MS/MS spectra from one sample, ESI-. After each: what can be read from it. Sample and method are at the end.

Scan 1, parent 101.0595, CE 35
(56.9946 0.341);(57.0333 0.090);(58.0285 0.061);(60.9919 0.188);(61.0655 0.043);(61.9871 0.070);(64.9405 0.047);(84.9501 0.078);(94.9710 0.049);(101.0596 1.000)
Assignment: Low-mass fragments fit 61.0655 C3H9O-, 58.0285 C2H4NO-, 57.0333 C3H5O-. The spectrum may be mixed. Retention time: 57 s.

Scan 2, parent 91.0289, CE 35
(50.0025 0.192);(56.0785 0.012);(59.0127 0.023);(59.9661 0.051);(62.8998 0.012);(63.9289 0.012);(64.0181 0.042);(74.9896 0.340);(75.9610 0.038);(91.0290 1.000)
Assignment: Losses from the precursor: HCN to 64.0181. Retention time: 103 s.

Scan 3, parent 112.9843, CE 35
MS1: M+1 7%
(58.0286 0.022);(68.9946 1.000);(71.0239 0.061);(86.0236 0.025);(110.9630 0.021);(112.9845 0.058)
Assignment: Losses from the precursor: CO2 to 68.9946. Retention time: 52 s.

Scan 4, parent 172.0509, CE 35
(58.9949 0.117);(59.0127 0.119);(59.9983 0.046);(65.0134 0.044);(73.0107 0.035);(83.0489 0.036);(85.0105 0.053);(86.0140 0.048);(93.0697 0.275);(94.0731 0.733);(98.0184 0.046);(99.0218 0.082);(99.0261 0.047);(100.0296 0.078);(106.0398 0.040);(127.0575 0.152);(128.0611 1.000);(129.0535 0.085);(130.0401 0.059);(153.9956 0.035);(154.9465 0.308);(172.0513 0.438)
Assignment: Losses from the precursor: CO2 to 128.0611. Retention time: 114 s.

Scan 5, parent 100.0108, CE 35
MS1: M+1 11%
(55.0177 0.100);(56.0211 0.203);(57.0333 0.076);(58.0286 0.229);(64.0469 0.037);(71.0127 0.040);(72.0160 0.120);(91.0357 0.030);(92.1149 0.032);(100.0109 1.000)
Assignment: Losses from the precursor: CO to 72.0160, CO2 to 56.0211. Retention time: 134 s.

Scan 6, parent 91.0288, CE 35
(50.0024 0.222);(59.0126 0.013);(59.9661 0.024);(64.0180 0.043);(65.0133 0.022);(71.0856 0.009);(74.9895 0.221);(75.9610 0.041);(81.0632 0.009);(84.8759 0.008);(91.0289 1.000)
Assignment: No annotation. The spectrum may be mixed. Retention time: 31 s.

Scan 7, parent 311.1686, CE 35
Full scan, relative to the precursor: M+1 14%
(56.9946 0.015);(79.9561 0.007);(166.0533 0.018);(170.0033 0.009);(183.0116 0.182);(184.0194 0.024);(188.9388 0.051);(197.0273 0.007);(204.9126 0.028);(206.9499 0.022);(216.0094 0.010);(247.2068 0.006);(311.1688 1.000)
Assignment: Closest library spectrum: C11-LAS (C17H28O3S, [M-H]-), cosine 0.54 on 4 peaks; too weak to name it. Ranked ion formulas (unconfirmed): C17H27O3S- 0.09. Retention time: 73 s.

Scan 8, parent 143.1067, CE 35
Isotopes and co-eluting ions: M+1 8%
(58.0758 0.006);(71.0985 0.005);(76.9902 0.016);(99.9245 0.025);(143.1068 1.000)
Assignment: Ion formula probably C8H15O2-. Retention time: 96 s.

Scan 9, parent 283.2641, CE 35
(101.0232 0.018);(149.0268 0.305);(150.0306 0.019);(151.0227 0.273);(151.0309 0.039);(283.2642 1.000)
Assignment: Ion formula probably C18H35O2-. The spectrum may be mixed. Retention time: 100 s.

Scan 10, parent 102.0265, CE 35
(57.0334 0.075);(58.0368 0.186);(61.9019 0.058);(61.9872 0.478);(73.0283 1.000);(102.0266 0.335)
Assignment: Not annotated. The spectrum may be mixed. Retention time: 136 s.

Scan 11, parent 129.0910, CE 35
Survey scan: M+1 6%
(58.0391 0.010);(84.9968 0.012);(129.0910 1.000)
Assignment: Ion formula probably C7H13O2-. Another ion of the same compound would help confirm this. Retention time: 104 s.

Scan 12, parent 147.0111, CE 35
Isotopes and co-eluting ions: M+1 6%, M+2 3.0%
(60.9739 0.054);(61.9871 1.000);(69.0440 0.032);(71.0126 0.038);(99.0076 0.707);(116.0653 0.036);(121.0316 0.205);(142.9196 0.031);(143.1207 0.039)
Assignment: Losses from the precursor: CH4S to 99.0076. Low-mass fragments fit 99.0076 C4H3O3-. Retention time: 128 s.

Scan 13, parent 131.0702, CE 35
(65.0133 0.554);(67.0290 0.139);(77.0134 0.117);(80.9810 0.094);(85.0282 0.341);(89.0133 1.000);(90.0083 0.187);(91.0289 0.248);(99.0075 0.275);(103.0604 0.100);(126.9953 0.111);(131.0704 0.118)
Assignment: Ion formula probably C6H11O3-. The spectrum may be mixed. Retention time: 116 s.

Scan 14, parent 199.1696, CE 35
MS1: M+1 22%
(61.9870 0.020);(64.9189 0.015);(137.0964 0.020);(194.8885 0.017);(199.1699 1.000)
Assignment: The ion is C12H23O2-. Retention time: 80 s.

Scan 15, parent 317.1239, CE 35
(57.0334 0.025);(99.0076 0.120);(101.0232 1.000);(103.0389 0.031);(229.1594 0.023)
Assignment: Ion formula probably C14H21O8-. Retention time: 88 s.
Annotated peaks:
- 101.0232: C4H5O3-
- 99.0076: C4H3O3-

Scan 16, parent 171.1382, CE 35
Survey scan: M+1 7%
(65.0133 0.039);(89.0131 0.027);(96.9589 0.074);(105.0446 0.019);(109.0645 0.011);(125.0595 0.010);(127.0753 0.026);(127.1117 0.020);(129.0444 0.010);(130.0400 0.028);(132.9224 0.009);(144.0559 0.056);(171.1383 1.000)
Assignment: Ion formula probably C10H19O2-. The call may need more than this one scan. Retention time: 88 s.

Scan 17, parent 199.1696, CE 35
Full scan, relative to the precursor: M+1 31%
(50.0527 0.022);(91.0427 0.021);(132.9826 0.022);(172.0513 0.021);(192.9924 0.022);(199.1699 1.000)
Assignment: Ion formula probably C12H23O2-. Retention time: 43 s.

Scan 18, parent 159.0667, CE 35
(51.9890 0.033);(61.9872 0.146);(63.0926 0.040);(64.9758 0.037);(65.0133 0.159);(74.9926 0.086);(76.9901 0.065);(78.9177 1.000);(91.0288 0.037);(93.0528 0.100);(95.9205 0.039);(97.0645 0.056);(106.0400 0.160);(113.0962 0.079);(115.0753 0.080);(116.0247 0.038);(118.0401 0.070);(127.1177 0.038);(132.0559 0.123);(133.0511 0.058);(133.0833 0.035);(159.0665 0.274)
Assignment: Ion formula probably C8H7N4-. A better scan would help confirm this. Much of the strong signal is not assigned to this ion. Retention time: 76 s.

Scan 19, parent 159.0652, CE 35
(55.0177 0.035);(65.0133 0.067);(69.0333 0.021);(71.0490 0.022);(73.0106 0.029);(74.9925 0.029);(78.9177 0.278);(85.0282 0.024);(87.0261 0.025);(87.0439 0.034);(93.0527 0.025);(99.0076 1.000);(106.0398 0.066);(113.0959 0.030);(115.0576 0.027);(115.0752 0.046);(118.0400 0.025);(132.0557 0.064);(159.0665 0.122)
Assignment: Ranked ion formulas (unconfirmed): C7H11O4- 0.50. If right, neutral C7H12O4, [M-H]-. If C7H11O4-: assigned ions: 115.0752 C6H11O2-, 99.0076 C4H3O3-. The spectrum may be mixed. Retention time: 118 s.

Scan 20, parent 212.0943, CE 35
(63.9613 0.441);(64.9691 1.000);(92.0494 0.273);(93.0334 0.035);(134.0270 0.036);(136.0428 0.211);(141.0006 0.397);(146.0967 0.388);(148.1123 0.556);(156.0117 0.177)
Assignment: Low-mass fragments fit 148.1123 C10H14N-, 146.0967 C10H12N-. The spectrum may be mixed. Retention time: 56 s.

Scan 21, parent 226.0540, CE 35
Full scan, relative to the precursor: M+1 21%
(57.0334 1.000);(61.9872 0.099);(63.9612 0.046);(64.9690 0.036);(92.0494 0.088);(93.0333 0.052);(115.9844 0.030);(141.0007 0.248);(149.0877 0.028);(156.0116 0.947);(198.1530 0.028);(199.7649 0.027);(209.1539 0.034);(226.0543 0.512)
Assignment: [M-H]- of C10H13NO3S; best candidate, uncertain: N-(3-oxobutyl)benzenesulfonamide, CC(=O)CCNS(=O)(=O)c1ccccc1. Class: Benzene and substituted derivatives. Retention time: 104 s.
Annotated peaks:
- 226.0543: C10H12NO3S- precursor
- 156.0116: C6H6NO2S- (loss of C4H6O)
- 141.0007: C6H5O2S- (loss of C4H7NO)
- 93.0333: C6H5O-
- 92.0494: C6H6N-
- 57.0334: C3H5O-
Possible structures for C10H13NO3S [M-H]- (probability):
- N-(3-oxobutyl)benzenesulfonamide, CC(=O)CCNS(=O)(=O)c1ccccc1 (0.54)
- CC(C=O)CNS(=O)(=O)c1ccccc1 (in silico) (0.03)
- other (0.43)

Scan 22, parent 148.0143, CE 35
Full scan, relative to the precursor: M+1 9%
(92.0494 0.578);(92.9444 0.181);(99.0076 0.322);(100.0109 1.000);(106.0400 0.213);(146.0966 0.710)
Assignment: Losses from the precursor: CH4S to 100.0109. Low-mass fragments fit 99.0076 C4H3O3-. Retention time: 135 s.

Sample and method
Mass spectrometer: Q Exactive
Preparation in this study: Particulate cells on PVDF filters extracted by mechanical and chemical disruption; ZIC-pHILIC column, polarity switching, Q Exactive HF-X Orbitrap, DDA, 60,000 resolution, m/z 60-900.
Material: standard mix of compounds in water
Run type: standard
Method: HILIC negative mode DDA
This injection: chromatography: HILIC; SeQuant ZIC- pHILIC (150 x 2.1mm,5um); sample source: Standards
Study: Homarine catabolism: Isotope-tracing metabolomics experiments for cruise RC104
